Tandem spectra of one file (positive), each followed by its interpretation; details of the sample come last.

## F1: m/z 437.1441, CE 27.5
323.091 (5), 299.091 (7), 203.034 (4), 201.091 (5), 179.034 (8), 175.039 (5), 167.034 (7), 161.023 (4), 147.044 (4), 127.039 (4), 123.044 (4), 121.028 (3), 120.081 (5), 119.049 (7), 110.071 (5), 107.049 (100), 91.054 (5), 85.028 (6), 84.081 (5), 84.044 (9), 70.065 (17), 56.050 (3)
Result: By mass alone: 120.081 C8H10N+, 107.049 C7H7O+, 85.028 C4H5O2+, 84.044 C4H6NO+, 70.065 C4H8N+. Commonly read as 70.065 (proline immonium), though other structures fit.

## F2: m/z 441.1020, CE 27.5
207.065 (5, C11H11O4+), 193.049 (100, C10H9O4+), 175.039 (4), 147.044 (4), 119.049 (4), 91.054 (3)
Result: Ion formula probably C19H21O12+. Estimated probability 0.54.

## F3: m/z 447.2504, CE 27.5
335.257 (39, C21H35O3+ (CH5O4P lost)), 261.221 (9, C18H29O+ (C4H11O6P lost)), 243.209 (19), 169.026 (21, C4H10O5P+), 145.101 (8, C11H13+), 135.116 (7, C10H15+), 131.085 (7, C10H11+), 121.101 (18, C9H13+), 119.086 (6, C9H11+), 113.000 (100, CH6O4P+), 109.101 (21, C8H13+), 107.085 (29, C8H11+), 105.070 (9, C8H9+), 95.085 (48, C7H11+), 93.070 (39, C7H9+), 91.054 (16, C7H7+), 81.070 (54, C6H9+), 79.054 (39, C6H7+), 69.070 (8, C5H9+), 67.054 (55, C5H7+), 57.034 (9, C3H5O+), 55.054 (15, C4H7+)
Result: Ion formula probably C22H40O7P+. Estimated probability 0.54.
Candidates for C22H39O7P [M+H]+, with the chance of each: 0.17 CCC=CCC=CCC=CCCCCCCCC(=O)OCC(O)COP(=O)(O)OC (in silico) | 0.83 something else

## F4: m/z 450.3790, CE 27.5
450.379 (100, C24H52NO6+ precursor), 300.290 (3, C18H38NO2+ (C6H14O4 lost)), 263.062 (3), 256.264 (8, C16H34NO+ (C8H18O5 lost)), 220.154 (4, C10H22NO4+), 176.128 (23, C8H18NO3+), 132.102 (5, C6H14NO2+), 119.019 (5), 116.022 (2), 114.091 (13, C6H12NO+), 102.091 (2, C5H12NO+), 95.085 (2, C7H11+), 89.059 (3), 88.075 (12, C4H10NO+), 86.096 (8, C5H12N+), 84.081 (4, C5H10N+), 81.070 (2, C6H9+), 79.054 (3, C6H7+), 72.081 (3, C4H10N+), 70.065 (26, C4H8N+), 69.070 (2, C5H9+), 57.070 (4, C4H9+)
Result: Tentatively CCCCCCCCCCCCN(CCOCCOCCO)CCOCCOCCO or a related isomer (C24H51NO6, [M+H]+). Estimated probability 0.52.
Candidates for C24H51NO6 [M+H]+, with the chance of each: 0.21 CCCCCCCCCCCCN(CCOCCOCCO)CCOCCOCCO | 0.79 something else

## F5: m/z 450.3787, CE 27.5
450.378 (100, C24H52NO6+ precursor), 388.341 (18, C22H46NO4+ (C2H6O2 lost)), 344.315 (19, C20H42NO3+ (C4H10O3 lost)), 300.289 (65, C18H38NO2+ (C6H14O4 lost)), 256.262 (8, C16H34NO+ (C8H18O5 lost)), 238.253 (4, C16H32N+), 212.238 (6, C14H30N+), 146.117 (12, C7H16NO2+), 132.102 (15, C6H14NO2+), 114.091 (7, C6H12NO+), 89.059 (5), 88.075 (8, C4H10NO+), 86.096 (16, C5H12N+), 84.081 (8, C5H10N+), 72.081 (6, C4H10N+), 71.085 (6, C5H11+), 70.065 (48, C4H8N+), 58.065 (6, C3H8N+), 57.070 (18, C4H9+)
Result: Tentatively CCCCCCCCCCCCN(CCOCCOCCO)CCOCCOCCO or a related isomer (C24H51NO6, [M+H]+). Estimated probability 0.52.
Candidates for C24H51NO6 [M+H]+, with the chance of each: 0.40 CCCCCCCCCCCCN(CCOCCOCCO)CCOCCOCCO | 0.04 CCCCCCCCCCCCN(CCOCCO)CCOCCOCCOCCO (in silico) | 0.56 something else

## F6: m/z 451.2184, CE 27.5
451.217 (13, C21H31N4O7+ precursor), 433.207 (12, C21H29N4O6+ (H2O lost)), 389.122 (5), 286.139 (20, C12H20N3O5+ (C9H11NO2 lost)), 269.080 (5), 239.070 (9, C15H11O3+), 223.075 (7, C15H11O2+), 186.091 (39, C12H12NO+), 185.107 (8, C12H13N2+), 175.107 (7, C7H15N2O3+), 166.086 (6, C9H12NO2+), 120.081 (47, C8H10N+), 116.070 (5, C5H10NO2+), 115.086 (24, C5H11N2O+), 112.075 (46, C6H10NO+), 107.049 (10, C7H7O+), 103.054 (6, C8H7+), 91.054 (5, C7H7+), 85.028 (5, C4H5O2+), 84.081 (5, C5H10N+), 84.044 (22, C4H6NO+), 70.065 (100, C4H8N+)
Result: Ion formula probably C21H31N4O7+. Estimated probability 0.70.

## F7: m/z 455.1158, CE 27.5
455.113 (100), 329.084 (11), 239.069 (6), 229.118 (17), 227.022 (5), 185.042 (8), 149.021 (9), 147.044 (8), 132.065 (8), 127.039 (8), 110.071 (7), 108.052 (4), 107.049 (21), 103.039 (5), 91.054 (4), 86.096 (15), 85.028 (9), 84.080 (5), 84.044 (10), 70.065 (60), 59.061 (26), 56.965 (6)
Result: By mass alone: 132.065 C5H10NO3+, 127.039 C6H7O3+, 110.071 C5H8N3+, 107.049 C7H7O+, 103.039 C4H7O3+, 91.054 C7H7+, 86.096 C5H12N+, 85.028 C4H5O2+, 84.080 C5H10N+, 84.044 C4H6NO+, 70.065 C4H8N+, 59.061 C2H7N2+. Commonly read as 86.096 (leucine or isoleucine immonium), 84.044 (glutamate or glutamine fragment), 70.065 (proline immonium), though other structures fit.

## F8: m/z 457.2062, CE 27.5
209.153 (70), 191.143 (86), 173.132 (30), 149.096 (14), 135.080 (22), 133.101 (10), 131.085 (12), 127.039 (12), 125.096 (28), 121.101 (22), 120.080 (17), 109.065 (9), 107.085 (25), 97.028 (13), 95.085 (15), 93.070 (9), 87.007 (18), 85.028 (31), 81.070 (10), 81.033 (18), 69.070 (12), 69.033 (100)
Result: Formula candidates: C22H33O10+ 0.88. The first would be C22H32O10 as [M+H]+. Assuming C22H33O10+: peaks explained: 209.153 C13H21O2+, 191.143 C13H19O+, 173.132 C13H17+, 149.096 C10H13O+, 135.080 C9H11O+, 133.101 C10H13+, 131.085 C10H11+, 127.039 C6H7O3+, 125.096 C8H13O+, 121.101 C9H13+, 109.065 C7H9O+, 107.085 C8H11+, 97.028 C5H5O2+, 95.085 C7H11+, 93.070 C7H9+, 87.007 C3H3O3+, 85.028 C4H5O2+, 81.070 C6H9+, 81.033 C5H5O+, 69.070 C5H9+, 69.033 C4H5O+.

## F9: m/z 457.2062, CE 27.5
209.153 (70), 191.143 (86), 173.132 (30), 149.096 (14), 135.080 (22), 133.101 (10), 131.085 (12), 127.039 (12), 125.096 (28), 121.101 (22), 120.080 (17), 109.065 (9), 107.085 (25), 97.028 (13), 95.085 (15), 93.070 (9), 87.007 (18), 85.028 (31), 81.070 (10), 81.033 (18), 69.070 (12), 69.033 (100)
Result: Formula candidates: C22H33O10+ 0.88. The first would be C22H32O10 as [M+H]+. Assuming C22H33O10+: peaks explained: 209.153 C13H21O2+, 191.143 C13H19O+, 173.132 C13H17+, 149.096 C10H13O+, 135.080 C9H11O+, 133.101 C10H13+, 131.085 C10H11+, 127.039 C6H7O3+, 125.096 C8H13O+, 121.101 C9H13+, 109.065 C7H9O+, 107.085 C8H11+, 97.028 C5H5O2+, 95.085 C7H11+, 93.070 C7H9+, 87.007 C3H3O3+, 85.028 C4H5O2+, 81.070 C6H9+, 81.033 C5H5O+, 69.070 C5H9+, 69.033 C4H5O+.

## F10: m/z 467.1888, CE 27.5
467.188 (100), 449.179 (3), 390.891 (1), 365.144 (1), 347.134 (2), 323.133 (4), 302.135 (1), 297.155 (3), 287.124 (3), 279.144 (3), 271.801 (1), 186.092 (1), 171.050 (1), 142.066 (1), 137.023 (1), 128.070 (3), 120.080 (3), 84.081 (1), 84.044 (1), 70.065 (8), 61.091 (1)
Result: Formula candidates: C18H31N2O12+ 0.13. Losses from the precursor: H2O to 449.179, C6H12O6 to 287.124. By mass alone: 128.070 C6H10NO2+, 120.080 C8H10N+, 84.081 C5H10N+, 84.044 C4H6NO+, 70.065 C4H8N+. Commonly read as 120.080 (phenylalanine immonium), 70.065 (proline immonium), though other structures fit.

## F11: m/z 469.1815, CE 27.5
469.181 (41, C21H29N2O10+ precursor), 425.191 (18, C20H29N2O8+ (CO2 lost)), 407.181 (13, C20H27N2O7+ (CH2O3 lost)), 365.170 (9, C18H25N2O6+ (C3H4O4 lost)), 363.192 (9, C19H27N2O5+ (C2H2O5 lost)), 325.139 (11, C15H21N2O6+ (C6H8O4 lost)), 281.149 (14, C14H21N2O4+ (C7H8O6 lost)), 263.138 (14, C14H19N2O3+), 191.081 (47, C10H11N2O2+), 189.102 (12, C11H13N2O+), 159.091 (10, C10H11N2+), 147.091 (100, C9H11N2+), 127.039 (17, C6H7O3+), 103.039 (19, C4H7O3+), 99.044 (21, C5H7O2+), 85.028 (17, C4H5O2+), 81.033 (7, C5H5O+), 71.049 (6, C4H7O+), 70.065 (11, C4H8N+), 69.033 (10, C4H5O+), 67.054 (7, C5H7+), 57.034 (7, C3H5O+)
Result: Ion formula probably C21H29N2O10+. Estimated probability 0.63.

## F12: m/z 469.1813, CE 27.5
451.170 (7, C21H27N2O9+ (H2O lost)), 433.159 (8, C21H25N2O8+ (2 H2O lost)), 415.149 (7, C21H23N2O7+ (3 H2O lost)), 349.138 (4), 331.128 (4), 325.139 (16, C15H21N2O6+ (C6H8O4 lost)), 307.128 (20, C15H19N2O5+ (C6H10O5 lost)), 289.117 (5, C15H17N2O4+ (C6H12O6 lost)), 191.081 (100, C10H11N2O2+), 175.086 (11, C10H11N2O+), 173.070 (11, C10H9N2O+), 147.091 (10, C9H11N2+), 145.076 (4, C9H9N2+), 127.038 (3), 118.065 (3), 109.028 (8, C6H5O2+), 99.044 (12, C5H7O2+), 83.049 (4), 81.033 (22, C5H5O+), 71.049 (6, C4H7O+), 69.033 (10, C4H5O+), 53.039 (5, C4H5+)
Result: Ion formula probably C21H29N2O10+. Estimated probability 0.85.

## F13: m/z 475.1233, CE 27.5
271.059 (100, C15H11O5+), 243.065 (6, C14H11O4+), 215.070 (9, C13H11O3+), 153.018 (10, C7H5O4+), 149.023 (4)
Result: [M+H]+ of C23H22O11; probably Apigenin 7-O-(6''-O-acetylglucoside), CC(=O)OCC1OC(Oc2cc(O)c3c(=O)cc(-c4ccc(O)cc4)oc3c2)C(O)C(O)C1O or a near isomer. Likely class: Flavonoids. Estimated probability 0.70.

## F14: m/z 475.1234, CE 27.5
271.060 (100, C15H11O5+), 243.065 (3), 225.054 (3), 215.070 (10, C13H11O3+), 197.059 (8, C13H9O2+), 169.064 (7, C12H9O+), 153.018 (5, C7H5O4+)
Result: Tentatively Apigenin 7-O-(6''-O-acetylglucoside), CC(=O)OCC1OC(Oc2cc(O)c3c(=O)cc(-c4ccc(O)cc4)oc3c2)C(O)C(O)C1O or a related isomer (C23H22O11, [M+H]+). Likely class: Flavonoids. Estimated probability 0.70.

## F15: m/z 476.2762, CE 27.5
304.263 (100, C20H34NO+ (C3H9O6P lost)), 107.085 (3), 98.060 (19, C5H8NO+), 95.085 (16, C7H11+), 93.070 (10, C7H9+), 81.070 (28, C6H9+), 79.054 (13, C6H7+), 69.070 (7, C5H9+), 67.054 (31, C5H7+), 55.054 (11, C4H7+)
Result: Tentatively GP-NAE 18:3, CCC=CCC=CCC=CCCCCCCCC(=O)NCCOP(=O)(O)OCC(O)CO or a related isomer (C23H42NO7P, [M+H]+). Likely class: Glycerophospholipids. Estimated probability 0.70.
Candidates for C23H42NO7P [M+H]+, with the chance of each: 0.70 GP-NAE 18:3, CCC=CCC=CCC=CCCCCCCCC(=O)NCCOP(=O)(O)OCC(O)CO | 0.30 something else

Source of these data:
Organism listed for the study: Glycine max
Instrument: Q Exactive
Project: Reference metabolome of Glycine max, several tissues, redundant spectra removed
